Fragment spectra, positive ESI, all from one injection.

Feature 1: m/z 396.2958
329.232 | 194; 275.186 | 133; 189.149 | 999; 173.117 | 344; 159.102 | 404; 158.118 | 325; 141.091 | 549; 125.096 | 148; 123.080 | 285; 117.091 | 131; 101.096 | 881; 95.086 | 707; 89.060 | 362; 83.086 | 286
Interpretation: Best ion formula, uncertain: C19H42NO7+. This ion alone may not settle the call. Retention time: 549 s.

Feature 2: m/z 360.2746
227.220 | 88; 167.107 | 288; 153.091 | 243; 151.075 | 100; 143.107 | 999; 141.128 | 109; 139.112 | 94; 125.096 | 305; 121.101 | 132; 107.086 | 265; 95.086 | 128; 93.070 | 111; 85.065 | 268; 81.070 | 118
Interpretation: Fragment formulas: 143.107 C8H15O2+, 125.096 C8H13O+. Best ion formula, uncertain: C19H38NO5+. Retention time: 528 s.

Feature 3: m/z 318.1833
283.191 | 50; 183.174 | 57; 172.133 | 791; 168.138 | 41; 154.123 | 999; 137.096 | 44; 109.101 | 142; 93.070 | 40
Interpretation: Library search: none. Candidate ion formulas, none certain: C16H29ClNO3+, score 0.13. Small ions: 172.133 C9H18NO2+, 154.123 C9H16NO+, 109.101 C8H13+. Retention time: 537 s.

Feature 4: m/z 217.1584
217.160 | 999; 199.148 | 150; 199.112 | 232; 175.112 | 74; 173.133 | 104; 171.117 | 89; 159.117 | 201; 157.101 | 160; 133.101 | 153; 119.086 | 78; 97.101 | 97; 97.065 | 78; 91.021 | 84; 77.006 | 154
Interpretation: Fragment formulas: 159.117 C12H15+, 157.101 C12H13+, 133.101 C10H13+. The ion is C15H21O+. Retention time: 537 s.

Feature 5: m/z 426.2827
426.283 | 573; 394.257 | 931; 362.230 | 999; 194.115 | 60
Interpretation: Assigned ions: 394.257 C20H37NNaO5+, 194.115 C9H17NNaO2+. Best ion formula, uncertain: C21H41NNaO6+. Retention time: 535 s.

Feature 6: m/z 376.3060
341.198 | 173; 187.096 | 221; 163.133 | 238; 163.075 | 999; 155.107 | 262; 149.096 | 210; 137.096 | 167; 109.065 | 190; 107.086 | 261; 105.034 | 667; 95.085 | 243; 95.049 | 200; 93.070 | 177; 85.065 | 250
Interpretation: Likely formula C20H38O5 ([M+NH4]+, ion C20H42NO5+). A better scan would help confirm this. Retention time: 502 s.

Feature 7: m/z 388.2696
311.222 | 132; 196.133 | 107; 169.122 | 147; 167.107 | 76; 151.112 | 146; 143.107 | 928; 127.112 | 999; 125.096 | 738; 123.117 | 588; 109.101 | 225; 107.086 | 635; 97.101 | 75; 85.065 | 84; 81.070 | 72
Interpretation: Main product ions: 143.107 C8H15O2+, 127.112 C8H15O+. Best ion formula, uncertain: C20H38NO6+. Retention time: 547 s.

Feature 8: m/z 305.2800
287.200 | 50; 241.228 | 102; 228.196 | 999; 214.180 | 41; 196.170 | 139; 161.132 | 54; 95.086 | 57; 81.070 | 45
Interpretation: Best ion formula, uncertain: C16H37N2O3+. This ion alone may not settle the call. Retention time: 520 s.

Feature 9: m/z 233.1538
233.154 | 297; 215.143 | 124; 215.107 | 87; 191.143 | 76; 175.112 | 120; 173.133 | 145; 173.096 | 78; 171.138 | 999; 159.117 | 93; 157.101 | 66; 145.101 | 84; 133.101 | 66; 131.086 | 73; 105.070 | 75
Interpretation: Peaks explained: 215.143 C15H19O+, 173.133 C13H17+. The ion is C15H21O2+. Retention time: 525 s.

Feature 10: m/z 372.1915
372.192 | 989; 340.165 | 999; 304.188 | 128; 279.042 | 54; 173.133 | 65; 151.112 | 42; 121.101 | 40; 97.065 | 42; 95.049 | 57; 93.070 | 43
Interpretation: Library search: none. Candidate ion formulas, none certain: C20H26N3O4+, score 0.13. Neutral losses: CH4O to 340.165. Small ions: 173.133 C13H17+, 95.049 C6H7O+. Retention time: 543 s.

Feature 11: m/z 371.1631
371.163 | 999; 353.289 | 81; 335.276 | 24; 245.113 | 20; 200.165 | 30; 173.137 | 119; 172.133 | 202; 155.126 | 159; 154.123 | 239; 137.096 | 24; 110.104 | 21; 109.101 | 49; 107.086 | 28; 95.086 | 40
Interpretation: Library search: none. Formula: undetermined. Small ions: 172.133 C9H18NO2+, 154.123 C9H16NO+, 109.101 C8H13+. Retention time: 553 s.

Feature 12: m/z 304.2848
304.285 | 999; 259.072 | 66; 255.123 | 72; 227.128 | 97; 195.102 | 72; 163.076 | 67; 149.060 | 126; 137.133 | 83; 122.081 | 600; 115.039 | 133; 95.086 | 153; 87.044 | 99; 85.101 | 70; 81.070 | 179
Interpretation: The ion is C17H38NO3+. A better scan would help confirm this. Retention time: 545 s.
Structure candidates for C17H37NO3 [M+H]+, most likely first: N,N-bis(2-hydroxyethyl)tridecan-1-amine oxide, CCCCCCCCCCCCC[N+]([O-])(CCO)CCO (0.20); something else (0.80)

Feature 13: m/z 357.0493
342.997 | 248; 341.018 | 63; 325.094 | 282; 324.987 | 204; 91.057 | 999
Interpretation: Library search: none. Candidate ion formulas, none certain: C15H18ClN2O2S2+, score 0.09. Retention time: 519 s.

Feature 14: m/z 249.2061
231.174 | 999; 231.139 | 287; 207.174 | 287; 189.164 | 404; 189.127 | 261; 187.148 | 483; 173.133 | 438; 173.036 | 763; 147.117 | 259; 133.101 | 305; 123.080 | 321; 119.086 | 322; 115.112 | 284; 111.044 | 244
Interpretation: Best ion formula, uncertain: C13H29O4+. A better scan would help confirm this. Retention time: 510 s.

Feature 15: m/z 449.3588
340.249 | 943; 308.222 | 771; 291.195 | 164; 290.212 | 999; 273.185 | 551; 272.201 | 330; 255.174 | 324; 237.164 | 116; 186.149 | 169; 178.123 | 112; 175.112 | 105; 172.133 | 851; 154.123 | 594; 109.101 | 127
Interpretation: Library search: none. Formula: undetermined. Small ions: 172.133 C9H18NO2+, 154.123 C9H16NO+, 109.101 C8H13+. Retention time: 536 s.

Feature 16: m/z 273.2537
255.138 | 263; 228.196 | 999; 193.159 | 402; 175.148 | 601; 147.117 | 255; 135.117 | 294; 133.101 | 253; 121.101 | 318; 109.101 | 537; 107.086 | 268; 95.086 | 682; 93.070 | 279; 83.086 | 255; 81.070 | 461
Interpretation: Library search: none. Candidate ion formulas, none certain: C15H33N2O2+, score 0.33. Neutral losses: C2H7N to 228.196. Small ions: 109.101 C8H13+, 95.086 C7H11+, 81.070 C6H9+. Retention time: 505 s.

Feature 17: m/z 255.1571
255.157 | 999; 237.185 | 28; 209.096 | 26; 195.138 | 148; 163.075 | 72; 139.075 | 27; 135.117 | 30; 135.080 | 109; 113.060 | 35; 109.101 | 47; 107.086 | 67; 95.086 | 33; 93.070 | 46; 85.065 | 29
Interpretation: Main product ions: 195.138 C12H19O2+, 135.080 C9H11O+, 113.060 C6H9O2+, 109.101 C8H13+, 107.086 C8H11+, 93.070 C7H9+. Likely formula C12H24O4 ([M+Na]+, ion C12H24NaO4+). Retention time: 521 s.

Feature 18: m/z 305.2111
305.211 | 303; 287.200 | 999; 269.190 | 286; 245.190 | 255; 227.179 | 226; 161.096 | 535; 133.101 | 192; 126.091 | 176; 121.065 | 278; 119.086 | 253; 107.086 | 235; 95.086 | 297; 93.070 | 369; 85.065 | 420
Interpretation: Peaks explained: 287.200 C19H27O2+, 161.096 C11H13O+, 85.065 C5H9O+. Likely formula C19H28O3 ([M+H]+, ion C19H29O3+). Retention time: 513 s.

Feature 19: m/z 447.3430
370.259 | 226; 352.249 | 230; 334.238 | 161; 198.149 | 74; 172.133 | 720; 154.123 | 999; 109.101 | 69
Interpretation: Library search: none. Candidate ion formulas, none certain: C23H47N2O6+, score 0.69. If C23H47N2O6+: fragments: 352.249 C20H34NO4+, 172.133 C9H18NO2+, 154.123 C9H16NO+. Retention time: 507 s.

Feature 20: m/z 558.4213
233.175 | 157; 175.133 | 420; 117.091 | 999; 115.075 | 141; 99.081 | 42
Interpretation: Peaks explained: 233.175 C12H25O4+, 175.133 C9H19O3+, 117.091 C6H13O2+, 115.075 C6H11O2+. Tentatively PPG (9), CC(O)COC(C)COC(C)COC(C)COC(C)COC(C)COC(C)COC(C)COC(C)CO (C27H56O10, [M+NH4]+). Likely class: Organooxygen compounds. Retention time: 515 s.
Structure candidates for C27H56O10 [M+NH4]+, most likely first: PPG (9), CC(O)COC(C)COC(C)COC(C)COC(C)COC(C)COC(C)COC(C)COC(C)CO (0.67); something else (0.33)

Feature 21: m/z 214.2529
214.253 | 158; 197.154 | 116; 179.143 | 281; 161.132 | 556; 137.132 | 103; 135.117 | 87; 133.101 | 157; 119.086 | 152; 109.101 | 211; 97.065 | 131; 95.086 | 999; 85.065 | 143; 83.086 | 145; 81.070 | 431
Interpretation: Best ion formula, uncertain: C14H32N+. Retention time: 520 s.

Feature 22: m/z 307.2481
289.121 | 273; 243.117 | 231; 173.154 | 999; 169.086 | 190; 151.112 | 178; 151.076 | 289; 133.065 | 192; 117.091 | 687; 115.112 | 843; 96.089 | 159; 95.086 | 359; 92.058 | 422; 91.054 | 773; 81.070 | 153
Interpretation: Assigned ions: 173.154 C10H21O2+, 117.091 C6H13O2+, 115.112 C7H15O+, 91.054 C7H7+. Likely formula C16H34O5 ([M+H]+, ion C16H35O5+). Retention time: 552 s.

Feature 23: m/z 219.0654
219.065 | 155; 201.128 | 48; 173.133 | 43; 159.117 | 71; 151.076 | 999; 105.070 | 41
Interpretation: Best ion formula, uncertain: C12H11O4+. Retention time: 537 s.

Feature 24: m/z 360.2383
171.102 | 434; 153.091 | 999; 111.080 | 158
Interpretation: Main product ions: 171.102 C9H15O3+, 153.091 C9H13O2+. Likely formula C18H30O6 ([M+NH4]+, ion C18H34NO6+). Retention time: 506 s.

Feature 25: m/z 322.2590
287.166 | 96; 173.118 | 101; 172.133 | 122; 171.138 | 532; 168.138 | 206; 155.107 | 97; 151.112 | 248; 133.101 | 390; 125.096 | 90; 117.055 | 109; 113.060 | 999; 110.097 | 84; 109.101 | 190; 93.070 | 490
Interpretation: The ion is C16H36NO5+. A better scan would help confirm this. Retention time: 528 s.

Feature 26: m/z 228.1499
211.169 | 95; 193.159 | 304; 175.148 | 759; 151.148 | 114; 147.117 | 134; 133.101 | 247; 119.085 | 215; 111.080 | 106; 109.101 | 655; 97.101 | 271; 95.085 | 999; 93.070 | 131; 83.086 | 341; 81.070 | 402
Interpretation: Fragments: 109.101 C8H13+, 95.085 C7H11+, 81.070 C6H9+. Best ion formula, uncertain: C14H18N3+. Retention time: 501 s.

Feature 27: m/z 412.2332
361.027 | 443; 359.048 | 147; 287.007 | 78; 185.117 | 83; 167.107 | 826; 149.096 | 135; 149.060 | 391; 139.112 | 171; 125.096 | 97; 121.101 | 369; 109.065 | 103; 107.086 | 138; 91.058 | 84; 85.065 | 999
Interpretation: Fragment formulas: 167.107 C10H15O2+, 149.060 C9H9O2+, 139.112 C9H15O+, 85.065 C5H9O+. Likely formula C21H30O7 ([M+NH4]+, ion C21H34NO7+). Retention time: 510 s.

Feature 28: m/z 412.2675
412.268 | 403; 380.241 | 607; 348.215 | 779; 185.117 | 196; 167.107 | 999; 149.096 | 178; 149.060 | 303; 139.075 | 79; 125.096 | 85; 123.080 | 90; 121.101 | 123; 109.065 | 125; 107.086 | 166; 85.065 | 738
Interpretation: Best ion formula, uncertain: C20H39NNaO6+. This ion alone may not settle the call. Retention time: 499 s.

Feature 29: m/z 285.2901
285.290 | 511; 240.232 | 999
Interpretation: [M+H]+ of C17H36N2O; probably N-[3-(Dimethylamino)propyl]dodecanamide, CCCCCCCCCCCC(=O)NCCCN(C)C or a near isomer. Retention time: 507 s.
Structure candidates for C17H36N2O [M+H]+, most likely first: N-[3-(Dimethylamino)propyl]dodecanamide, CCCCCCCCCCCC(=O)NCCCN(C)C (0.76); something else (0.24)

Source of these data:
Source given for the study: environmental samples
Acquired on: Q Exactive
Study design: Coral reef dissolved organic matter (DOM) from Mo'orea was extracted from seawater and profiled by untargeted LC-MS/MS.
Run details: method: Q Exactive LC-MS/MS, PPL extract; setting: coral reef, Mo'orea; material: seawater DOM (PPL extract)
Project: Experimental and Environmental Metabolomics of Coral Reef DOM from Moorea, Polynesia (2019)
